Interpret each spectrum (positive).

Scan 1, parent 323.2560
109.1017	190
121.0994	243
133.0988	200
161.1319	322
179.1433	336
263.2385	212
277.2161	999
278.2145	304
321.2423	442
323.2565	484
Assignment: C20H35O3+; most likely C20H34O3 as [M+H]+. No structure assigned. (p = 0.84). RT 9.9 min.
Possible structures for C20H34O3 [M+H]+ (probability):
acetyl (9Z,12Z)-octadeca-9,12-dienoate, CCCCCC=CCC=CCCCCCCCC(=O)OC(C)=O: 6%
not listed: 94%
Fragment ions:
323.2565 = C20H35O3+ (precursor)
277.2161 = C18H29O2+
179.1433 = C12H19O+
161.1319 = C12H17+
121.0994 = C9H13+
109.1017 = C8H13+

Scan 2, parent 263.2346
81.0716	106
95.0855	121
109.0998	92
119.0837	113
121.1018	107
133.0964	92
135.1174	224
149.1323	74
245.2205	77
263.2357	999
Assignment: Composition C18H31O+; not identified further. RT 9.7 min.

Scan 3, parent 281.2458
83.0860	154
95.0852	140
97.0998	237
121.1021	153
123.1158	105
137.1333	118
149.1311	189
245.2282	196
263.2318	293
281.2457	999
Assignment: Composition C18H33O2+; not identified further. This scan alone may not settle the call. RT 9.7 min.

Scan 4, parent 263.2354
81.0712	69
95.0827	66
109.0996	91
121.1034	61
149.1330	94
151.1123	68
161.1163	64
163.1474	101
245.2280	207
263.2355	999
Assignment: Composition C18H31O+; not identified further. RT 9.7 min.

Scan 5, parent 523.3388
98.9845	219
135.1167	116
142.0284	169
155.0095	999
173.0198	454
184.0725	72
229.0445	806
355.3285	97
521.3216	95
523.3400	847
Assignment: Ion formula probably C26H52O8P+. (p = 0.65). RT 9.6 min.
Fragment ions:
523.3400 = C26H52O8P+ (precursor)
229.0445 = C6H14O7P+
173.0198 = C3H10O6P+
155.0095 = C3H8O5P+
135.1167 = C10H15+
98.9845 = H4O4P+

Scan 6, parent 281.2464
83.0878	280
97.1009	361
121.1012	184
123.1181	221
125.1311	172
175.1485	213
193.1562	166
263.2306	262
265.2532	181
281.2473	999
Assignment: Composition C18H33O2+; not identified further. RT 9.6 min.

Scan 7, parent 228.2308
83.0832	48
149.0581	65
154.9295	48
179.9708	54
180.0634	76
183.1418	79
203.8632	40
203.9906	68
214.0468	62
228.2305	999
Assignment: Composition C14H30NO+; not identified further. This scan alone may not settle the call. RT 9.7 min.

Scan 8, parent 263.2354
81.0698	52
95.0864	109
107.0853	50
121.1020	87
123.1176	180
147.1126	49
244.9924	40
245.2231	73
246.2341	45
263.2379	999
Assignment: Composition C18H31O+; not identified further. RT 9.7 min.

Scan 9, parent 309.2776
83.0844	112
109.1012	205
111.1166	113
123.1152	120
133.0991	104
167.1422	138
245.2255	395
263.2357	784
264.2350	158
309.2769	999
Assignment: C20H37O2+; most likely C20H36O2 as [M+H]+. No structure assigned. (p = 0.84). RT 9.8 min.
Fragment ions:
309.2769 = C20H37O2+ (precursor)
263.2357 = C18H31O+
245.2255 = C18H29+
167.1422 = C11H19O+
133.0991 = C10H13+
123.1152 = C9H15+
111.1166 = C8H15+
109.1012 = C8H13+
83.0844 = C6H11+

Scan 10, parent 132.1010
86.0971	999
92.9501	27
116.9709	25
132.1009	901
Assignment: C6H14NO2+; most likely C6H13NO2 as [M+H]+. No structure assigned. (p = 0.90). RT 9.7 min.
Possible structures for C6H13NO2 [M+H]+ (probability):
Isoleucine, CCC(C)C(N)C(=O)O: 30%
Leucine, CC(C)CC(N)C(=O)O: 5%
not listed: 65%
Fragment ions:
132.1009 = C6H14NO2+ (precursor)
86.0971 = C5H12N+

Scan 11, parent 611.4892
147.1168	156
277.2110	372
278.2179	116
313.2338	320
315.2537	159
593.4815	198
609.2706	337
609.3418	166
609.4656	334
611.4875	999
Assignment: Ion formula probably C36H67O7+. This scan alone may not settle the call. RT 9.6 min.

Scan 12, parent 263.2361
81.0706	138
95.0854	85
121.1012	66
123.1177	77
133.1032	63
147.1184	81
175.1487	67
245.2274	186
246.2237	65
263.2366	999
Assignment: Composition C18H31O+; not identified further. This scan alone may not settle the call. RT 9.8 min.

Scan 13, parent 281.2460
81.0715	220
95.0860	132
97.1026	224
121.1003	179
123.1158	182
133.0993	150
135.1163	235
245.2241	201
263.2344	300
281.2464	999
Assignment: Composition C18H33O2+; not identified further. RT 9.7 min.

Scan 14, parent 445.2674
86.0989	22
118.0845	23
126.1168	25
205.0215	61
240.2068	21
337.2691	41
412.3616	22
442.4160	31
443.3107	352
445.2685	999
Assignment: Ion formula probably C21H43NaO6P+. Another ion of the same compound would help confirm this. RT 9.6 min.

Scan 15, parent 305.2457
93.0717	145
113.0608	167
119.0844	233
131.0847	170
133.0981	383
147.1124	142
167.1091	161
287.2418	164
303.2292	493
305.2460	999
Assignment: Composition C20H33O2+; not identified further. RT 9.9 min.

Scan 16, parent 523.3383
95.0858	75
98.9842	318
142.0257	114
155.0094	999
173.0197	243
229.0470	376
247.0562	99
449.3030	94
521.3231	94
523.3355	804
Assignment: Ion formula probably C26H52O8P+. (p = 0.61). RT 9.6 min.
Fragment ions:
523.3355 = C26H52O8P+ (precursor)
449.3030 = C23H46O6P+
247.0562 = C6H16O8P+
173.0197 = C3H10O6P+
155.0094 = C3H8O5P+
98.9842 = H4O4P+
95.0858 = C7H11+

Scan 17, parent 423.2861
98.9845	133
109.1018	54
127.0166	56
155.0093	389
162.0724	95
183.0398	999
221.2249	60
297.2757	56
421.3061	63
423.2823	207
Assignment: Ion formula probably C21H44O6P+. This scan alone may not settle the call. (p = 0.75). RT 9.9 min.
Fragment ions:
423.2823 = C21H44O6P+ (precursor)
297.2757 = C19H37O2+
221.2249 = C16H29+
183.0398 = C5H12O5P+
155.0093 = C3H8O5P+
109.1018 = C8H13+
98.9845 = H4O4P+

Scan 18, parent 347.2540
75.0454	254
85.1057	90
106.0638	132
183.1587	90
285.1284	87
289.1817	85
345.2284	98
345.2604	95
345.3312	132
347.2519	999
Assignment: Formula: undetermined. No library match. RT 9.5 min.

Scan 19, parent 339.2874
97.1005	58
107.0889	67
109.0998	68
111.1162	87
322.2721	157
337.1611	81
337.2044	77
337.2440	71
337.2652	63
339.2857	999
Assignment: Ion formula probably C21H39O3+. RT 9.9 min.

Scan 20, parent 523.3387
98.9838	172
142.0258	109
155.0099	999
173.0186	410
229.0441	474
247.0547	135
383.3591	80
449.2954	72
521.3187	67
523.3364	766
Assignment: Ion formula probably C26H52O8P+. Likely class: Glycerophospholipids. (p = 0.65). RT 9.6 min.
Fragment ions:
523.3364 = C26H52O8P+ (precursor)
229.0441 = C6H14O7P+
173.0186 = C3H10O6P+
155.0099 = C3H8O5P+
98.9838 = H4O4P+

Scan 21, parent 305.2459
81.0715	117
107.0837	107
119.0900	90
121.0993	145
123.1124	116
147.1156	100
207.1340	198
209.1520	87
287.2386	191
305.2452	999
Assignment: Composition C20H33O2+; not identified further. RT 9.8 min.

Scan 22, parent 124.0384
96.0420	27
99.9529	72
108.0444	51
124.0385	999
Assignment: Ion formula probably C6H6NO2+. RT 9.6 min.

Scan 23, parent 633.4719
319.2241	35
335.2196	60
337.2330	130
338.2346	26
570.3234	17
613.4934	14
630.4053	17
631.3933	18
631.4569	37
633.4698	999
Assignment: Ion formula probably C36H66NaO7+. Another ion of the same compound would help confirm this. (p = 0.55). RT 9.6 min.

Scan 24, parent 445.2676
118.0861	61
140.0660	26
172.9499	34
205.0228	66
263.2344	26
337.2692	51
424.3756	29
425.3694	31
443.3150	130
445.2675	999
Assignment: Ion formula probably C21H43NaO6P+. Another ion of the same compound would help confirm this. RT 9.7 min.

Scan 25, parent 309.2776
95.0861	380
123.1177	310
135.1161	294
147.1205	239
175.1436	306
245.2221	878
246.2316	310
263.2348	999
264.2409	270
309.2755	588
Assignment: Likely the lipid FA 18:2 ethyl ester (C20H36O2, [M+H]+). Some main peaks are unassigned, so the spectrum may be mixed. RT 9.7 min.

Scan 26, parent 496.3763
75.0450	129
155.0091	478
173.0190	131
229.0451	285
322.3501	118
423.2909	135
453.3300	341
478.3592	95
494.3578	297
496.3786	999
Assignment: Formula candidates: C25H55NO6P+, score 0.08. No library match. RT 9.6 min.

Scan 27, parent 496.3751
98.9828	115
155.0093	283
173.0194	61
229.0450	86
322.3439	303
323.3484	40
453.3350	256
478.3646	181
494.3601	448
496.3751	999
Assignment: Composition C25H55NO6P+; not identified further. Likely class: Glycerophospholipids. (p = 0.99). RT 9.6 min.
Fragment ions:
496.3751 = C25H55NO6P+ (precursor)
478.3646 = C25H53NO5P+
453.3350 = C23H50O6P+
322.3439 = C22H44N+
173.0194 = C3H10O6P+
155.0093 = C3H8O5P+
98.9828 = H4O4P+

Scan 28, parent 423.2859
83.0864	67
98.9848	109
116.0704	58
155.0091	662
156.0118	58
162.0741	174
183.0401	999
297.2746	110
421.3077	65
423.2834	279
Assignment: Ion formula probably C21H44O6P+. This scan alone may not settle the call. (p = 0.75). RT 9.9 min.
Fragment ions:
423.2834 = C21H44O6P+ (precursor)
297.2746 = C19H37O2+
183.0401 = C5H12O5P+
155.0091 = C3H8O5P+
98.9848 = H4O4P+
83.0864 = C6H11+

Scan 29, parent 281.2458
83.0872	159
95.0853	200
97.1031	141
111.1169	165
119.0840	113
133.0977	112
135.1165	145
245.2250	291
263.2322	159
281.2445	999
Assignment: Composition C18H33O2+; not identified further. RT 9.7 min.

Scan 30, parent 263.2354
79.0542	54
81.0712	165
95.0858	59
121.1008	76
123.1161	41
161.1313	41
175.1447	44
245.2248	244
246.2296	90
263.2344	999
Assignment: C18H31O+; most likely C18H32O2 as [M+H-H2O]+. No structure assigned. Likely class: Fatty Acyls. (p = 0.78). RT 9.9 min.
Fragment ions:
263.2344 = C18H31O+ (precursor)
245.2248 = C18H29+
161.1313 = C12H17+
123.1161 = C9H15+
121.1008 = C9H13+
95.0858 = C7H11+
79.0542 = C6H7+

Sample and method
Species: Mus musculus
Mass spectrometer: maXis
Preparation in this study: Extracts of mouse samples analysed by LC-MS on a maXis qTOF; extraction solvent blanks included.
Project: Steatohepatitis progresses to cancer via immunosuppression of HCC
